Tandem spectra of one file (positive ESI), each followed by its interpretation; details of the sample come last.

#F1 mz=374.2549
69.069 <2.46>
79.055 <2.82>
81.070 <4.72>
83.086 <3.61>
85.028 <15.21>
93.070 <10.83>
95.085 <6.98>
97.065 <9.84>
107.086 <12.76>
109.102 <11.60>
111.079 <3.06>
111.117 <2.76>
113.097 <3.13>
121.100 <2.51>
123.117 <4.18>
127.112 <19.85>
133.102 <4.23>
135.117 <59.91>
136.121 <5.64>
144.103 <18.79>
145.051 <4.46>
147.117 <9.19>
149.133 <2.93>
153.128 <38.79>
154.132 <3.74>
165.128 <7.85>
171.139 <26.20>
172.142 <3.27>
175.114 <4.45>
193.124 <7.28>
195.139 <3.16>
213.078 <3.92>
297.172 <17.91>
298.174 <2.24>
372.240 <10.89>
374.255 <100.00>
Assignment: Fragment formulas: 297.172 C16H25O5+, 171.139 C10H19O2+, 153.128 C10H17O+, 144.103 C7H14NO2+, 135.117 C10H15+, 127.112 C8H15O+. Likely formula C19H35NO6 ([M+H]+, ion C19H36NO6+). (p = 0.80). Retention time: 225 s.
Chance of each structure for C19H35NO6 [M+H]+: CCCCCC(O)C1CCC(CC(=O)OC(CC(=O)[O-])C[N+](C)(C)C)O1 (in silico), p=0.12; none of these, p=0.88

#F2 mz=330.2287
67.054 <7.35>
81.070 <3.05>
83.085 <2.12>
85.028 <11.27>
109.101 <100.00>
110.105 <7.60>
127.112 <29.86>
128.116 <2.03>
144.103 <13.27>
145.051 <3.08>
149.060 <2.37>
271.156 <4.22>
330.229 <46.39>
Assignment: Likely formula C17H31NO5 ([M+H]+, ion C17H32NO5+). (p = 0.89). Retention time: 229 s.

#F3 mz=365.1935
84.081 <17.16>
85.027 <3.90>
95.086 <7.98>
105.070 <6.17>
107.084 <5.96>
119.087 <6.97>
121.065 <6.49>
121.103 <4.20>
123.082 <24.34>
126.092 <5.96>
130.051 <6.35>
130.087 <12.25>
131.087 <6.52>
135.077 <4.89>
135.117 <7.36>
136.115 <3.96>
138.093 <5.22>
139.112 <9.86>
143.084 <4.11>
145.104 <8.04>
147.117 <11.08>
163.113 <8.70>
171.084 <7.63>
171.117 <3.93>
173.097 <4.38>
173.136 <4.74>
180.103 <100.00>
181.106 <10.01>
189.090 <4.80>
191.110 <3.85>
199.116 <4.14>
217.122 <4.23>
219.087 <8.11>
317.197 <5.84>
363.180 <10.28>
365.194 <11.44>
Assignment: Likely formula C16H32N2O3S2 ([M+H]+, ion C16H33N2O3S2+). A better scan would help confirm this. (p = 0.72). Retention time: 230 s.
Chance of each structure for C16H32N2O3S2 [M+H]+: CSCCC(CCCCC(=O)NCCCCC(N)C(=O)O)SC (in silico), p=0.13; none of these, p=0.87

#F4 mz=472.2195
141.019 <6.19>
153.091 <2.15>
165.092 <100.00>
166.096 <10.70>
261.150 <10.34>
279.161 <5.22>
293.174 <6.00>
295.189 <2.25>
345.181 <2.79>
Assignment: Peaks explained: 293.174 C17H25O4+, 261.150 C16H21O3+, 165.092 C10H13O2+, 141.019 C6H5O4+. Likely alpha-CEHC glucuronide, Cc1c(C)c2c(c(C)c1OC1OC(C(=O)O)C(O)C(O)C1O)CCC(C)(CCC(=O)O)O2 or a close isomer (C22H30O10, [M+NH4]+). Likely class: Organooxygen compounds. (p = 0.85). Retention time: 233 s.
Chance of each structure for C22H30O10 [M+NH4]+: alpha-CEHC glucuronide, Cc1c(C)c2c(c(C)c1OC1OC(C(=O)O)C(O)C(O)C1O)CCC(C)(CCC(=O)O)O2, p=0.36; none of these, p=0.64

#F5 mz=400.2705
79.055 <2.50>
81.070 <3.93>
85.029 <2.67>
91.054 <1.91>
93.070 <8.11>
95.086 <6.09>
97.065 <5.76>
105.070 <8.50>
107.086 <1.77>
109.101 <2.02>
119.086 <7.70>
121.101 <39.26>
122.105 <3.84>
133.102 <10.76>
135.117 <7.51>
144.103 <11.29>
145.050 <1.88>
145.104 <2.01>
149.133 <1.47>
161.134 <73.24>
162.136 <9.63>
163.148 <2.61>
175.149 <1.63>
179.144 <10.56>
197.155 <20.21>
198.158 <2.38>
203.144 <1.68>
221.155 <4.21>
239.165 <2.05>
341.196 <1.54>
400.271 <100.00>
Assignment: Tentatively the lipid CAR 14:2;O2 (C21H37NO6, [M+H]+). (p = 0.58). Retention time: 235 s.

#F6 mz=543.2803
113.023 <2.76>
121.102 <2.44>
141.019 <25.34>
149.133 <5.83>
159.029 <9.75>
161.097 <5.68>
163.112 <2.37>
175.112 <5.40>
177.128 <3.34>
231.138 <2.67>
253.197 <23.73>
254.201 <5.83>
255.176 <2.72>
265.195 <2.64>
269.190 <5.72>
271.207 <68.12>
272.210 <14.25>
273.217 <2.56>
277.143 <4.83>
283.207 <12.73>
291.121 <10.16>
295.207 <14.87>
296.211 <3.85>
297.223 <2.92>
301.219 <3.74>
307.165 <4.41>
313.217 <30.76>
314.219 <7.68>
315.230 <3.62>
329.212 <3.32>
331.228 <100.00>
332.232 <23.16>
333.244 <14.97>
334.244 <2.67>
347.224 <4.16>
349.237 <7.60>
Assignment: Tentatively Cortolone-3-glucuronide, CC12CC(OC3OC(C(=O)O)C(O)C(O)C3O)CCC1CCC1C2C(=O)CC2(C)C1CCC2(O)C(O)CO or a related isomer (C27H42O11, [M+H]+). Likely class: Steroids and steroid derivatives. (p = 0.51). Retention time: 238 s.
Chance of each structure for C27H42O11 [M+H]+: CC12CCC(OC3OC(C(=O)O)C(O)C(O)C3O)CC1CCC1C2C(=O)CC2(C)C1CCC2(O)C(O)CO, p=0.23; Cortolone-3-glucuronide, CC12CC(OC3OC(C(=O)O)C(O)C(O)C3O)CCC1CCC1C2C(=O)CC2(C)C1CCC2(O)C(O)CO, p=0.13; CC12CCC(O)CC1CCC1C2C(O)CC2(C)C1CCC2(O)C(=O)COC1OC(C(=O)O)C(O)C(O)C1O, p=0.05; none of these, p=0.59

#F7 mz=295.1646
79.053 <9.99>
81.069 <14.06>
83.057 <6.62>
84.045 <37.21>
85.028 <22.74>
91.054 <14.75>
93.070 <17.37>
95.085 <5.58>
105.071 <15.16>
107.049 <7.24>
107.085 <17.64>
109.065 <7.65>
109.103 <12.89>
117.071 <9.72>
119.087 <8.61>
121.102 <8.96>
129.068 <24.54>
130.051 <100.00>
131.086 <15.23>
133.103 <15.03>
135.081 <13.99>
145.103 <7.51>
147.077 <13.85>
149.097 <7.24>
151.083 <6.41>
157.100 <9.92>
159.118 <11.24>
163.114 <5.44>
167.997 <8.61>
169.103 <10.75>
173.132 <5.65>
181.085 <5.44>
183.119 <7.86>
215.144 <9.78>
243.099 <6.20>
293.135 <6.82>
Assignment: Tentatively the lipid FA 10:3 amide of glutamine (C15H22N2O4, [M+H]+). (p = 0.51). Retention time: 238 s.

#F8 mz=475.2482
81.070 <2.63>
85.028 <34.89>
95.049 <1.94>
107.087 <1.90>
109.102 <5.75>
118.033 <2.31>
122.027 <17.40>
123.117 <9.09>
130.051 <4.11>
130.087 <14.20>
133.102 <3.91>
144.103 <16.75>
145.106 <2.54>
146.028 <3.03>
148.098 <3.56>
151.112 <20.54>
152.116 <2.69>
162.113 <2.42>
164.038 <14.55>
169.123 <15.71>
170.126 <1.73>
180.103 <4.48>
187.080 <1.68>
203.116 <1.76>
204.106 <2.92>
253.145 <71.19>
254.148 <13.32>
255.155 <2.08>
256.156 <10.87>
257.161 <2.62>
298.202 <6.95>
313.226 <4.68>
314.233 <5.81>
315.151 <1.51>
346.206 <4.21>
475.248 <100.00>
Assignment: Likely formula C22H38N2O7S ([M+H]+, ion C22H39N2O7S+). (p = 0.81). Retention time: 243 s.
Chance of each structure for C22H38N2O7S [M+H]+: CCCCCC=CC(CC(=O)OC(CC(=O)[O-])C[N+](C)(C)C)SCC(NC(C)=O)C(=O)O (in silico), p=0.17; none of these, p=0.83

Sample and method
Sample origin: Homo sapiens
Mass spectrometer: impact
Sample metadata: method: C18 RP-UHPLC, positive mode, Bruker Maxis Impact; clinical group: type 1 diabetes; material: Urine
Title: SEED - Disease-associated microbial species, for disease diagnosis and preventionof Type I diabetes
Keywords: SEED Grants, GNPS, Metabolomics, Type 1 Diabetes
